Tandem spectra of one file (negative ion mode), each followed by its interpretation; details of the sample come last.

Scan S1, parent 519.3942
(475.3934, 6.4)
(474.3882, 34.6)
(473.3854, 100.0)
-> Ion formula probably C34H51N2O2-. A better scan would help confirm this. Retention time: 10.0 min.

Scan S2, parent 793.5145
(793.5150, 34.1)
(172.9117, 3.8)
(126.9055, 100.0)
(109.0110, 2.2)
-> Ion formula probably C41H77O12S-. Some main peaks are unassigned, so the spectrum may be mixed. Retention time: 10.0 min.

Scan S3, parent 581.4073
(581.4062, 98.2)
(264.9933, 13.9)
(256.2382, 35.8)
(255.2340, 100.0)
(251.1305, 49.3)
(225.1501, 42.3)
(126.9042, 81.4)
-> Ion formula probably C33H57O8-. A better scan would help confirm this. Retention time: 10.0 min.

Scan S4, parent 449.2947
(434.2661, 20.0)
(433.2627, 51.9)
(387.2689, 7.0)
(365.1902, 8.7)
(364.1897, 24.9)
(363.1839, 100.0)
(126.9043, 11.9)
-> Tentative formulas, best first: C23H45O6S- (48% of fragment height). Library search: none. Retention time: 10.1 min.

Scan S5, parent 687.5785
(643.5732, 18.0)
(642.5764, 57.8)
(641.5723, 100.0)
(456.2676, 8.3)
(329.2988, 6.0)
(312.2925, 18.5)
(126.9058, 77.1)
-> Ion formula probably C40H79O8-. A better scan would help confirm this. Retention time: 10.1 min.

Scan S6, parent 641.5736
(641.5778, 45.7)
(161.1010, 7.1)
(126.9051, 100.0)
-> Ion formula probably C39H77O6-. A better scan would help confirm this. Some main peaks are unassigned, so the spectrum may be mixed. Retention time: 10.1 min.

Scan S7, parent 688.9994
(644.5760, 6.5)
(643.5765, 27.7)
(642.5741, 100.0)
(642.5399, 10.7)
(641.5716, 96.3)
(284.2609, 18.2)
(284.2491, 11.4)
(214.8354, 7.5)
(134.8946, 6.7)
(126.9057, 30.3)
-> Likely inorganic or metal-containing ion. The spectrum may be mixed. Retention time: 10.2 min.

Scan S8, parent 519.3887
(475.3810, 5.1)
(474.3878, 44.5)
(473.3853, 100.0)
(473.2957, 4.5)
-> Ion formula C28H55O8-; adduct and structure open. A better scan would help confirm this. Retention time: 10.3 min.
Assigned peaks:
473.3853: C27H53O6-

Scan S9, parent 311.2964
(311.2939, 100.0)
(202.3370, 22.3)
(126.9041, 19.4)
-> Ion formula C20H39O2-; adduct and structure open. A better scan would help confirm this. Retention time: 10.3 min.

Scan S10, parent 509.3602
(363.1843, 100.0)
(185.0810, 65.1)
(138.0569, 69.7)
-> Ion formula probably C27H54ClO6-. Another ion of the same compound would help confirm this. Some main peaks are unassigned, so the spectrum may be mixed. Retention time: 10.3 min.

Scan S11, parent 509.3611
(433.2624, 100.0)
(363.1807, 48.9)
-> Ion formula probably C27H54ClO6-. Another ion of the same compound would help confirm this. Some main peaks are unassigned, so the spectrum may be mixed. Retention time: 10.3 min.

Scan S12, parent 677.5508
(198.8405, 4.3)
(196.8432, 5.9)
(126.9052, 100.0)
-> Likely inorganic or metal-containing ion. A better scan would help confirm this. Retention time: 10.3 min.

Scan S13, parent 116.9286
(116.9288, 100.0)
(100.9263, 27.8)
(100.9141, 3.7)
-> Likely inorganic or metal-containing ion. Retention time: 10.4 min.

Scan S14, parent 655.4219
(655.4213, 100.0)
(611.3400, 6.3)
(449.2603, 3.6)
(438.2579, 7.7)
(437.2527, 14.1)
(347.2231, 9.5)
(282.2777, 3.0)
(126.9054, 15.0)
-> Ion formula probably C39H59O8-. A better scan would help confirm this. Retention time: 10.4 min.

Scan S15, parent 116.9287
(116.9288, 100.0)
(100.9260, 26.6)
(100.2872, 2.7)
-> Likely inorganic or metal-containing ion. A better scan would help confirm this. Retention time: 10.5 min.

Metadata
Species: Asparagopsis taxiformis
Mass spectrometer: Bruker timsTOF
Study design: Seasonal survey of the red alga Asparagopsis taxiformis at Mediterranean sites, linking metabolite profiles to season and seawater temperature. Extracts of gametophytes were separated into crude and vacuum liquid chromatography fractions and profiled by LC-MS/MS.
Sampling year: 2022
Time: Fall
Material: gametophyte thalli
Sample metadata: chromatography: Reversed phase; Phenomenex Kinetex C18 (50 x 2.1mm,1.7um); temp: 26
Project: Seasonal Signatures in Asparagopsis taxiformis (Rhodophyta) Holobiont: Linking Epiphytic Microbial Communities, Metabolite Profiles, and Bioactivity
